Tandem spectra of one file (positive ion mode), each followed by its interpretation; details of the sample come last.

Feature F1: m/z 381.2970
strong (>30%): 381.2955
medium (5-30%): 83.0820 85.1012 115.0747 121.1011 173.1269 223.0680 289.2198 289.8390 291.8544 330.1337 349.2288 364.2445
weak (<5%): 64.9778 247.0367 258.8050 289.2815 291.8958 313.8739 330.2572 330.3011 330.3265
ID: Fragments with one fitting formula: 121.1011 C9H13+, 85.1012 C6H13+. No formula scored well. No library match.

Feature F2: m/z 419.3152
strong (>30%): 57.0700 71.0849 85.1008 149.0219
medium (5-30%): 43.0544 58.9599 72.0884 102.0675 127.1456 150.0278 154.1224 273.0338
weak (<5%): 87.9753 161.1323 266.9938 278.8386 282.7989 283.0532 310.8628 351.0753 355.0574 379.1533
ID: Tentative composition C26H43O4+. This spectrum alone may not be enough to confirm it. (p = 0.75).
Peaks: 161.1323 = C12H17+; 85.1008 = C6H13+; 71.0849 = C5H11+; 57.0700 = C4H9+; 43.0544 = C3H7+

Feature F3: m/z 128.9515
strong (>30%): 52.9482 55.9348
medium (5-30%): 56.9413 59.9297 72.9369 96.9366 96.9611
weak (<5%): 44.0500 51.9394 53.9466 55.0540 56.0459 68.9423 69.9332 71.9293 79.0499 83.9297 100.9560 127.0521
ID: Likely inorganic or metal-containing ion. (p = 0.80).

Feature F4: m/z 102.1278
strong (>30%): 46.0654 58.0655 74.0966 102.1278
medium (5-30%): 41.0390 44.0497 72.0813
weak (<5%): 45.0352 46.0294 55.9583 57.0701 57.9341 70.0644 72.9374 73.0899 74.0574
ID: [M+H]+ of C6H15N, probably Triethylamine, CCN(CC)CC. Class: Organonitrogen compounds. (p = 0.80).
Peaks: 102.1278 = C6H16N+ (precursor); 74.0966 = C4H12N+ (loss of C2H4); 72.0813 = C4H10N+ (loss of C2H6); 58.0655 = C3H8N+ (loss of C3H8); 46.0654 = C2H8N+ (loss of C4H8); 44.0497 = C2H6N+ (loss of C4H10); 41.0390 = C3H5+ (loss of C3H11N)
Candidates for C6H15N [M+H]+, with the chance of each: Triethylamine, CCN(CC)CC: 0.80; something else: 0.20

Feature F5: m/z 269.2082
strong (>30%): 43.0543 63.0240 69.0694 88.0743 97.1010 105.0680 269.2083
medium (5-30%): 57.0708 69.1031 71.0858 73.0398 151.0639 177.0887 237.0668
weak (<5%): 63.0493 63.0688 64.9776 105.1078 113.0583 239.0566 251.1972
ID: Fragments with one fitting formula: 71.0858 C5H11+, 69.0694 C5H9+, 43.0543 C3H7+. No formula scored well. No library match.

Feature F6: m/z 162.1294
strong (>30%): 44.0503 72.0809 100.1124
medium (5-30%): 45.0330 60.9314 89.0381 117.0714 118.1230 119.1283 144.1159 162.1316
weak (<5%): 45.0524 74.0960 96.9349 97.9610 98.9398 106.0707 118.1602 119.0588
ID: Fragments with one fitting formula: 72.0809 C4H10N+, 44.0503 C2H6N+. No formula scored well. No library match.

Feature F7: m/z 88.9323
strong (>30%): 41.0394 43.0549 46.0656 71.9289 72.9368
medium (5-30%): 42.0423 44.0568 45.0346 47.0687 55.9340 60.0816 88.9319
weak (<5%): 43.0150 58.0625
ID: Reads as iron adduct ion (FeHO2+). (p = 0.97).

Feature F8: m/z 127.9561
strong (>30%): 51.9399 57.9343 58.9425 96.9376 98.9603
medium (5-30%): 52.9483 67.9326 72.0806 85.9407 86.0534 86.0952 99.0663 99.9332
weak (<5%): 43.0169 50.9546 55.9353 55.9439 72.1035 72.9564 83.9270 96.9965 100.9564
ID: Likely inorganic or metal-containing ion. (p = 0.80).

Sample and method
Species: Homo sapiens
MS platform: 6545 Q-TOF LC/MS
Project: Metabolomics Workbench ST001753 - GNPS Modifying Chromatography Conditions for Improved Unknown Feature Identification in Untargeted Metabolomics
